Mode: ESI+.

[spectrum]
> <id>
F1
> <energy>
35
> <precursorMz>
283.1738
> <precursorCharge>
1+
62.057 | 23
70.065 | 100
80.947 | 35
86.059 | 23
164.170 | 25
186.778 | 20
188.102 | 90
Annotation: No confident formula. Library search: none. Elutes at 598 s.

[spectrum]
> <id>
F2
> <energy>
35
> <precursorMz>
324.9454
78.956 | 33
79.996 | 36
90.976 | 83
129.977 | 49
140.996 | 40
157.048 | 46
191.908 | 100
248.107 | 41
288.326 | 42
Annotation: Likely inorganic or metal-containing ion. This scan alone may not settle the call. Elutes at 599 s.

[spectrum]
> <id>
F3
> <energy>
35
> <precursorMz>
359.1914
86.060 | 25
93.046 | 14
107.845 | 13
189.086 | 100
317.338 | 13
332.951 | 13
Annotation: C15H27N4O6+; most likely C15H26N4O6 as [M+H]+. No structure assigned. This scan alone may not settle the call. Elutes at 599 s.
Peak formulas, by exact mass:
86.060 C4H8NO+
189.086 C7H13N2O4+
Candidates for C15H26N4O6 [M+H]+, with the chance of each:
CC(C)CC(NC(=O)CN)C(=O)N1CC(O)CC1C(=O)NCC(=O)O (in silico) 0.09
CCC(C)C(NC(=O)CN)C(=O)N1CC(O)CC1C(=O)NCC(=O)O (in silico) 0.04
something else 0.87

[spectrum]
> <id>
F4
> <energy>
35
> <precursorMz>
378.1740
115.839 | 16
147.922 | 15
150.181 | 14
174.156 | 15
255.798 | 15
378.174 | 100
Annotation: Ion formula probably C15H25N5NaO5+. Another ion of the same compound would help confirm this. Elutes at 599 s.

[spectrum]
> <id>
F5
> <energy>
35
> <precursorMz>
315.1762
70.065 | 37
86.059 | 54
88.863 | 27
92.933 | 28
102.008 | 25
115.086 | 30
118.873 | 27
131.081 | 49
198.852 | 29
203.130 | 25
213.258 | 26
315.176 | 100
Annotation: C12H23N6O4+; most likely C12H22N6O4 as [M+H]+. No structure assigned. Class: Carboxylic acids and derivatives. This scan alone may not settle the call. Elutes at 600 s.
Peak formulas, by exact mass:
70.065 C4H8N+
86.059 C4H8NO+
115.086 C5H11N2O+
131.081 C5H11N2O2+
315.176 precursor
Candidates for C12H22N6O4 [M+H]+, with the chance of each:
N=C(N)NCCCC(NC=O)C(=O)N1CC(O)CC1C(N)=O (in silico) 0.16
something else 0.84

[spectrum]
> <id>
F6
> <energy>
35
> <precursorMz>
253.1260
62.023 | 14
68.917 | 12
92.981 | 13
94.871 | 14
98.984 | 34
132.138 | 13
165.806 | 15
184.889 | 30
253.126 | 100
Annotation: Ion formula probably C9H18N4NaO3+. Another ion of the same compound would help confirm this. Elutes at 600 s.
Peak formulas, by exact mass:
62.023 CH4NO2+
132.138 C7H18NO+
253.126 precursor

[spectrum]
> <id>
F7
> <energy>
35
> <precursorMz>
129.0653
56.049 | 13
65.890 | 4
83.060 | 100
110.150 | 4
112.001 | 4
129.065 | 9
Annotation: C5H9N2O2+; most likely C5H8N2O2 as [M+H]+. No structure assigned. Class: Carboxylic acids and derivatives. Elutes at 601 s.
Peak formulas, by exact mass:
56.049 C3H6N+ (loss of C2H3NO2)
83.060 C4H7N2+ (loss of CH2O2)
129.065 precursor

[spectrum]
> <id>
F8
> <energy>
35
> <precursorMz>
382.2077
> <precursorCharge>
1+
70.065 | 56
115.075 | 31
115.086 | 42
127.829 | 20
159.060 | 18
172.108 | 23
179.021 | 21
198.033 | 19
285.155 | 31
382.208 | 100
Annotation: Ion formula probably C17H28N5O5+. This scan alone may not settle the call. The spectrum may be mixed. Elutes at 601 s.
Peak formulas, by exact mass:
70.065 C4H8N+
115.075 C6H11O2+
115.086 C5H11N2O+
172.108 C7H14N3O2+
179.021 C8H5NO4+•
285.155 C12H21N4O4+ (loss of C5H7NO)
382.208 precursor
Candidates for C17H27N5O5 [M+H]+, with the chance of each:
NC(=O)C1CCCN1C(=O)CNC(=O)C1CC(O)CN1C(=O)C1CCCN1 (in silico) 0.10
something else 0.90

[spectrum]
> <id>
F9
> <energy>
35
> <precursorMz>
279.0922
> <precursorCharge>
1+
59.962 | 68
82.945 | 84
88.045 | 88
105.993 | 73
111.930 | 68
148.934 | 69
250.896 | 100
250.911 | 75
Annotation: Ion formula probably C18H16OP+. Some main peaks are unassigned, so the spectrum may be mixed. Elutes at 602 s.

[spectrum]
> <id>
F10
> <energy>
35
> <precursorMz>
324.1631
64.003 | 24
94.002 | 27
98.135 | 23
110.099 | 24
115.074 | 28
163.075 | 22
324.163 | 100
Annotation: Ion formula probably C12H23N5NaO4+. Another ion of the same compound would help confirm this. Elutes at 602 s.
Peak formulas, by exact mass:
94.002 C3N3O+
115.074 C6H11O2+
324.163 precursor

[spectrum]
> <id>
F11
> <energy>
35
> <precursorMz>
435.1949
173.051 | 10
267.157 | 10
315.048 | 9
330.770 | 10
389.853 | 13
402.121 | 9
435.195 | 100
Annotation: Ion formula probably C17H28N6NaO6+. Another ion of the same compound would help confirm this. Elutes at 602 s.

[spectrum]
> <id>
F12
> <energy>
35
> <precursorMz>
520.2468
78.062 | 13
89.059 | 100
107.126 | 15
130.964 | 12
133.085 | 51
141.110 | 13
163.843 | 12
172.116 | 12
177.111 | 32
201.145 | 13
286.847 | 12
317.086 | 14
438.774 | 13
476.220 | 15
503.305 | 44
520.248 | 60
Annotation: No confident formula. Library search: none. Elutes at 602 s.

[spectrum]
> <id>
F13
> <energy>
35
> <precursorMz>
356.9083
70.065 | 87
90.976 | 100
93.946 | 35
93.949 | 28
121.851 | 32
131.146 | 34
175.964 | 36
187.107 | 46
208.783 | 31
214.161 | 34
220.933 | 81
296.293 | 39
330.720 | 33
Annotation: Likely inorganic or metal-containing ion. The spectrum may be mixed. Elutes at 603 s.

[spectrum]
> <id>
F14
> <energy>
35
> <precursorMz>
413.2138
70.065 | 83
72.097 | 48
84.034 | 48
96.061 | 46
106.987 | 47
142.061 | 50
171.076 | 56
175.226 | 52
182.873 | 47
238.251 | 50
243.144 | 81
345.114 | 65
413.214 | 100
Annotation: Ion formula probably C17H29N6O6+. This scan alone may not settle the call. Some main peaks are unassigned, so the spectrum may be mixed. Elutes at 603 s.

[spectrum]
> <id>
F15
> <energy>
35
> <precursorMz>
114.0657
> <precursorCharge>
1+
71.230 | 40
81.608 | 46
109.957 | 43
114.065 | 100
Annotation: Ion formula probably C4H8N3O+. This scan alone may not settle the call. Elutes at 606 s.

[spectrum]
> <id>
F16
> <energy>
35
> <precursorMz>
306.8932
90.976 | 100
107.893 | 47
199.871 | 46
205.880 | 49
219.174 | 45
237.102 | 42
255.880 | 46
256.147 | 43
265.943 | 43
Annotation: Likely inorganic or metal-containing ion. Elutes at 606 s.

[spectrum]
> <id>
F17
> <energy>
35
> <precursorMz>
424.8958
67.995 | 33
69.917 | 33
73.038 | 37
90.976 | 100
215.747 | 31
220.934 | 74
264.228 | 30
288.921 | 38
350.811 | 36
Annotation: Likely inorganic or metal-containing ion. The spectrum may be mixed. Elutes at 606 s.

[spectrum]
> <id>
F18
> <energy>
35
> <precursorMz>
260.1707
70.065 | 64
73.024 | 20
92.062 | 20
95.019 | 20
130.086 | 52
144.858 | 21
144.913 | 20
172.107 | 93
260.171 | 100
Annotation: C10H22N5O3+; most likely C10H21N5O3 as [M+H]+. No structure assigned. Class: Carboxylic acids and derivatives. Elutes at 608 s.
Peak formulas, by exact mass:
70.065 C4H8N+
92.062 C7H8+•
130.086 C6H12NO2+
172.107 C7H14N3O2+ (loss of C3H8N2O)
260.171 precursor

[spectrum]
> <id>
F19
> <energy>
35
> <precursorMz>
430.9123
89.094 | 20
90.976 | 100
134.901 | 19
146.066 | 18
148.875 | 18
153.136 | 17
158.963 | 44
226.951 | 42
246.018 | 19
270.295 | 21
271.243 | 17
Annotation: Probably not a sample metabolite as such: salt cluster ion, C6H6O12Na7+. Elutes at 609 s.

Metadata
Species: Homo sapiens
Acquired on: Obitrap ID-X Tribrid
Study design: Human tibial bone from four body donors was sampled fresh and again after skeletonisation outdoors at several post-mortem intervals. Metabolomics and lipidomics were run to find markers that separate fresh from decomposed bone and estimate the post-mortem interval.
Clinical group: deceased body donor
Decomposition stage: Fresh
Time: 2-10 days (fresh, pre-placement)
Method: HILIC, positive ESI, metabolomics
Material: tibial bone
Project: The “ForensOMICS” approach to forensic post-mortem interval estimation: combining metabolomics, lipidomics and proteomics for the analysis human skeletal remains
